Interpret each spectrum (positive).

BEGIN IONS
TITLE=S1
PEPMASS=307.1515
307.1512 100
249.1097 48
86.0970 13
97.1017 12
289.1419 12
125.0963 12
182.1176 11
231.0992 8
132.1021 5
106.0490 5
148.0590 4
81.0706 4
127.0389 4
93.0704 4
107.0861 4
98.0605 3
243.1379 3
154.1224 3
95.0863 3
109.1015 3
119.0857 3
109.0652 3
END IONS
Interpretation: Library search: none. Formula: undetermined. Losses from the precursor: H2O to 289.1419. Small ions: 154.1224 C9H16NO+, 132.1021 C6H14NO2+, 127.0389 C6H7O3+, 125.0963 C8H13O+, 119.0857 C9H11+, 109.1015 C8H13+, 109.0652 C7H9O+, 107.0861 C8H11+, 98.0605 C5H8NO+, 97.1017 C7H13+, 93.0704 C7H9+, 86.0970 C5H12N+. Commonly read as 86.0970 (leucine or isoleucine immonium), though other structures fit. Observed at 5.0 min.

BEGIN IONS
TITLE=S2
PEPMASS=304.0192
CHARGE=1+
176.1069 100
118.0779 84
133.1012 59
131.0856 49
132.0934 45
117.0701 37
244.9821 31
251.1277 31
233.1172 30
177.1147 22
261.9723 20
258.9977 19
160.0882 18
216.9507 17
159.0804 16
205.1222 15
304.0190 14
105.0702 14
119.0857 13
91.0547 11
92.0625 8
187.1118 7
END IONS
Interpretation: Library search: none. Formula: undetermined. Losses from the precursor: C3H6 to 261.9723, CH3NO to 258.9977. Small ions: 91.0547 C7H7+. Observed at 5.1 min.

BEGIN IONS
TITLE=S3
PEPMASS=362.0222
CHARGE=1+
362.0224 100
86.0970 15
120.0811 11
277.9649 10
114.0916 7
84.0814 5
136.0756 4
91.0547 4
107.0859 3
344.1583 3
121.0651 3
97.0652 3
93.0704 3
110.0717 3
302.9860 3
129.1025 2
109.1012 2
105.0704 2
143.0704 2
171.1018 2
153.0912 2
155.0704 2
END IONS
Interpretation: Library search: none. Formula: undetermined. Small ions: 155.0704 C8H11O3+, 153.0912 C9H13O2+, 143.0704 C7H11O3+, 136.0756 C8H10NO+, 129.1025 C6H13N2O+, 121.0651 C8H9O+, 120.0811 C8H10N+, 114.0916 C6H12NO+, 110.0717 C5H8N3+, 109.1012 C8H13+, 107.0859 C8H11+, 105.0704 C8H9+, 97.0652 C6H9O+, 93.0704 C7H9+, 91.0547 C7H7+, 86.0970 C5H12N+. Commonly read as 136.0756 (tyrosine immonium), 120.0811 (phenylalanine immonium), 110.0717 (histidine immonium), though other structures fit. Observed at 5.1 min.

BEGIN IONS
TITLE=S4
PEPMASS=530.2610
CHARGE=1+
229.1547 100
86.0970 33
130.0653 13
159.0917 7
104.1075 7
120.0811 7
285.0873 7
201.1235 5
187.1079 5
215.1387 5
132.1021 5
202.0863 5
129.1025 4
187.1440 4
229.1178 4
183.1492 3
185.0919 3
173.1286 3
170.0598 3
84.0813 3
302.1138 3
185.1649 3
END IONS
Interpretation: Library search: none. Tentative formulas, best first: C26H36N5O7+ (100% of fragment height). Small ions: 159.0917 C10H11N2+, 130.0653 C9H8N+, 120.0811 C8H10N+, 104.1075 C5H14NO+, 86.0970 C5H12N+. Observed at 5.1 min.

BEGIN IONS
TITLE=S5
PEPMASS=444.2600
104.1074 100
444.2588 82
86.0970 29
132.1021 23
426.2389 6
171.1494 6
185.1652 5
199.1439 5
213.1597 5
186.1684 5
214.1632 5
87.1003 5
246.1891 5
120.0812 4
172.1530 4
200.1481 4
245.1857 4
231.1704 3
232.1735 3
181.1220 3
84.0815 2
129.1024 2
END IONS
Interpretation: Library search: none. Tentative formulas, best first: C23H34N5O4+ (64% of fragment height). Small ions: 171.1494 C9H19N2O+, 132.1021 C6H14NO2+, 104.1074 C5H14NO+, 86.0970 C5H12N+. Commonly read as 104.1074 (choline), 86.0970 (leucine or isoleucine immonium), though other structures fit. Observed at 5.2 min.

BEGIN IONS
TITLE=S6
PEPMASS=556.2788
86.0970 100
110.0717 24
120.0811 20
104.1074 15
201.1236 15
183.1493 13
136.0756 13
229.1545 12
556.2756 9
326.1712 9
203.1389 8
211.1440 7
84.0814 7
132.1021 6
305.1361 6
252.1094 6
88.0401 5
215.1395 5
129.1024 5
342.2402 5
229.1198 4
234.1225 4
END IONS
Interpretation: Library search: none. Formula: undetermined. Small ions: 136.0756 C8H10NO+, 132.1021 C6H14NO2+, 120.0811 C8H10N+, 110.0717 C5H8N3+, 104.1074 C5H14NO+, 86.0970 C5H12N+. Commonly read as 120.0811 (phenylalanine immonium), 110.0717 (histidine immonium), though other structures fit. Observed at 5.2 min.

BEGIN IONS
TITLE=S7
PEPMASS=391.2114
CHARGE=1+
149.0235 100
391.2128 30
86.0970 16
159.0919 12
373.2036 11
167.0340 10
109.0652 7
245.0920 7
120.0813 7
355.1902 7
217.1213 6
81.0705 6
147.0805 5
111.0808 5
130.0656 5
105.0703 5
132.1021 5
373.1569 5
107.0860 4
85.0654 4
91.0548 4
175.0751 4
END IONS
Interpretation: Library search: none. Formula: undetermined. Small ions: 159.0919 C10H11N2+, 120.0813 C8H10N+, 109.0652 C7H9O+. Observed at 5.3 min.

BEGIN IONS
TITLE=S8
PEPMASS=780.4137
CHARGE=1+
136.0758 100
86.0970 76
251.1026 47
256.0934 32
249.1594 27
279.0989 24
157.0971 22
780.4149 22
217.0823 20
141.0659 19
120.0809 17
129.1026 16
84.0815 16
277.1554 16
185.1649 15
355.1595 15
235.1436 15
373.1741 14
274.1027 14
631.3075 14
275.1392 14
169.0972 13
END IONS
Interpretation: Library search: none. Formula: undetermined. Small ions: 169.0972 C8H13N2O2+, 157.0971 C7H13N2O2+, 141.0659 C6H9N2O2+, 136.0758 C8H10NO+, 129.1026 C6H13N2O+, 120.0809 C8H10N+, 86.0970 C5H12N+. Commonly read as 136.0758 (tyrosine immonium), 120.0809 (phenylalanine immonium), 86.0970 (leucine or isoleucine immonium), though other structures fit. Observed at 5.3 min.

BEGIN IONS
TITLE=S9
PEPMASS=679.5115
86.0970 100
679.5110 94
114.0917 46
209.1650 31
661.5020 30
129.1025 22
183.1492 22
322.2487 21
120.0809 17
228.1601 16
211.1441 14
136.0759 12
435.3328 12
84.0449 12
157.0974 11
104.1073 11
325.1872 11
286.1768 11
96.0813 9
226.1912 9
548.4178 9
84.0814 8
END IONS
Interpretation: Best ion formula, uncertain: C36H67N6O6+. Confidence 0.68. Observed at 5.3 min.
Annotated peaks: 84.0449: C4H6NO+ | 84.0814: C5H10N+ | 86.0970: C5H12N+ | 96.0813: C6H10N+ | 104.1073: C5H14NO+ | 114.0917: C6H12NO+ | 120.0809: C8H10N+ | 129.1025: C6H13N2O+ | 136.0759: C8H10NO+ | 157.0974: C7H13N2O2+ | 183.1492: C10H19N2O+ | 209.1650: C12H21N2O+ | 211.1441: C11H19N2O2+ | 226.1912: C12H24N3O+ | 228.1601: C12H22NO3+ | 286.1768: C13H24N3O4+ | 322.2487: C18H32N3O2+ | 325.1872: C15H25N4O4+ | 435.3328: C24H43N4O3+ | 548.4178: C30H54N5O4+ (loss of C6H13NO2) | 661.5020: C36H65N6O5+ (loss of H2O) | 679.5110: C36H67N6O6+ precursor
Candidates, with the chance of each: O=C1CCCCCNC(=O)CCCCCNC(=O)CCCCCNC(=O)CCCCCNC(=O)CCCCCNC(=O)CCCCCN1 as [M+H]+: 37% | NCCCCCC(=O)NCCCCCC(=O)NCCCCCC(=O)NCCCCCC(=O)NCCCCCC(=O)NCCCCCC(=O)O as [M+H-H2O]+: 4% | none of these: 59%

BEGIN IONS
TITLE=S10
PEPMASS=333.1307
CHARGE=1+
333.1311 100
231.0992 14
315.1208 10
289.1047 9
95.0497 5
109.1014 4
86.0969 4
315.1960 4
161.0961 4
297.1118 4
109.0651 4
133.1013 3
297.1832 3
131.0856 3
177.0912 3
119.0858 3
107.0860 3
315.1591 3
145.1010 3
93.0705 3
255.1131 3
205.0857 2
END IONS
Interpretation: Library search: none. Formula: undetermined. Losses from the precursor: H2O to 315.1208. Small ions: 145.1010 C11H13+, 133.1013 C10H13+, 131.0856 C10H11+, 119.0858 C9H11+, 109.1014 C8H13+, 109.0651 C7H9O+, 107.0860 C8H11+, 95.0497 C6H7O+, 86.0969 C5H12N+. Commonly read as 86.0969 (leucine or isoleucine immonium), though other structures fit. Observed at 5.3 min.

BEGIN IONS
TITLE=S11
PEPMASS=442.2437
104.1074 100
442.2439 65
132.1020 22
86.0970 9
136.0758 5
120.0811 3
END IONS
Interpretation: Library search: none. Tentative formulas, best first: C22H36NO8+ (77% of fragment height). Small ions: 132.1020 C6H14NO2+, 104.1074 C5H14NO+. Commonly read as 104.1074 (choline), though other structures fit. Observed at 5.3 min.

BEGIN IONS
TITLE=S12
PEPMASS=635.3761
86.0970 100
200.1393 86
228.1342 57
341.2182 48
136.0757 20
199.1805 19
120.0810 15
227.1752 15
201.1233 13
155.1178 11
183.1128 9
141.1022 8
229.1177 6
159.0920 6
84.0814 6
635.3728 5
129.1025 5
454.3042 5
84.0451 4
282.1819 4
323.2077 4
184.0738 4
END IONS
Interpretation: Likely formula C31H50N6O8 ([M+H]+, ion C31H51N6O8+). Confidence 0.83. Observed at 5.3 min.
Annotated peaks: 84.0451: C4H6NO+ | 84.0814: C5H10N+ | 86.0970: C5H12N+ | 120.0810: C8H10N+ | 129.1025: C6H13N2O+ | 136.0757: C8H10NO+ | 141.1022: C7H13N2O+ | 155.1178: C8H15N2O+ | 159.0920: C10H11N2+ | 183.1128: C9H15N2O2+ | 199.1805: C11H23N2O+ | 200.1393: C9H18N3O2+ | 201.1233: C9H17N2O3+ | 227.1752: C12H23N2O2+ | 228.1342: C10H18N3O3+ | 229.1177: C10H17N2O4+ | 282.1819: C14H24N3O3+ | 635.3728: C31H51N6O8+ precursor
Candidates for C31H50N6O8 [M+H]+, with the chance of each: CCC(C)C(NC(=O)CNC(=O)CNC(=O)C(CC(C)C)NC(=O)C(N)CC(C)C)C(=O)NC(Cc1ccc(O)cc1)C(=O)O (in silico): 8% | CCC(C)C(NC(=O)C(C)NC(=O)C(Cc1ccccc1)NC(=O)C(C)NC(=O)C(N)CC(C)C)C(=O)NC(C(=O)O)C(C)O: 5% | CCC(C)C(NC(=O)C(CC(N)=O)NC(=O)C(N)CC(C)C)C(=O)NC(C(=O)NC(Cc1ccc(O)cc1)C(=O)O)C(C)CC (in silico): 3% | none of these: 84%

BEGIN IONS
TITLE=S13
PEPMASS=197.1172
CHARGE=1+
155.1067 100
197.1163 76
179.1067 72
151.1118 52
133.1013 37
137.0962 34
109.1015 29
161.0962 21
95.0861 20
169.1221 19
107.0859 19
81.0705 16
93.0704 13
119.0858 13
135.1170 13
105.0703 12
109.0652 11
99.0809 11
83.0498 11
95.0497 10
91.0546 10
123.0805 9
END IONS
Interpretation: [M+H]+ of C11H16O3; best candidate, uncertain: Loliolide, CC1(C)CC(O)CC2(C)OC(=O)C=C12. Confidence 0.53. Observed at 5.4 min.
Annotated peaks: 81.0705: C6H9+ (loss of C5H8O3) | 83.0498: C5H7O+ (loss of C6H10O2) | 91.0546: C7H7+ (loss of C4H10O3) | 93.0704: C7H9+ (loss of C4H8O3) | 95.0497: C6H7O+ (loss of C5H10O2) | 95.0861: C7H11+ (loss of C4H6O3) | 99.0809: C6H11O+ (loss of C5H6O2) | 105.0703: C8H9+ (loss of C3H8O3) | 107.0859: C8H11+ (loss of C3H6O3) | 109.0652: C7H9O+ (loss of C4H8O2) | 109.1015: C8H13+ (loss of C3H4O3) | 119.0858: C9H11+ (loss of C2H6O3) | 123.0805: C8H11O+ (loss of C3H6O2) | 133.1013: C10H13+ (loss of CH2O2 + H2O) | 135.1170: C10H15+ (loss of CH2O3) | 137.0962: C9H13O+ (loss of C2H4O2) | 151.1118: C10H15O+ (loss of CH2O2) | 155.1067: C9H15O2+ (loss of C2H2O) | 161.0962: C11H13O+ (loss of 2 H2O) | 169.1221: C10H17O2+ (loss of CO) | 179.1067: C11H15O2+ (loss of H2O) | 197.1163: C11H17O3+ precursor
Candidates for C11H16O3 [M+H]+, with the chance of each: Loliolide, CC1(C)CC(O)CC2(C)OC(=O)C=C12: 53% | 2-acetyl-4,4,6-trimethylcyclohexane-1,3-dione, CC(=O)C1C(=O)C(C)CC(C)(C)C1=O: 3% | none of these: 44%

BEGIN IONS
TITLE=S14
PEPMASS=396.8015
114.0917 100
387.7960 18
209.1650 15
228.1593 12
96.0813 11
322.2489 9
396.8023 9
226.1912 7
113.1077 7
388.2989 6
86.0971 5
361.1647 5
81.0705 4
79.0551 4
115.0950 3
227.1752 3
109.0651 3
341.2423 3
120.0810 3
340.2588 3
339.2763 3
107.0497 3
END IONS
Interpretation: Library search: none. Formula: undetermined. Small ions: 114.0917 C6H12NO+, 113.1077 C6H13N2+, 96.0813 C6H10N+. Observed at 5.4 min.

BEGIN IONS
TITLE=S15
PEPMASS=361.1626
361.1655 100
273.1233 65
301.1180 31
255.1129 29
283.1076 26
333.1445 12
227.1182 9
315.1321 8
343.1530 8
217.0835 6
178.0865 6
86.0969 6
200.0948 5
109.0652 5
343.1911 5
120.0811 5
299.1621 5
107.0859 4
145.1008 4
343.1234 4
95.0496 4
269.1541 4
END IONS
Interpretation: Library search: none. Formula: undetermined. Losses from the precursor: H2O to 343.1530. Small ions: 120.0811 C8H10N+, 109.0652 C7H9O+, 107.0859 C8H11+, 95.0496 C6H7O+, 86.0969 C5H12N+. Observed at 5.4 min.

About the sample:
Study organism: Lingulodinium
MS platform: Q Exactive
Run details: setting: coastal pier, red tide bloom; material: seawater dissolved organic matter (PPL extracted); method: positive mode
Title: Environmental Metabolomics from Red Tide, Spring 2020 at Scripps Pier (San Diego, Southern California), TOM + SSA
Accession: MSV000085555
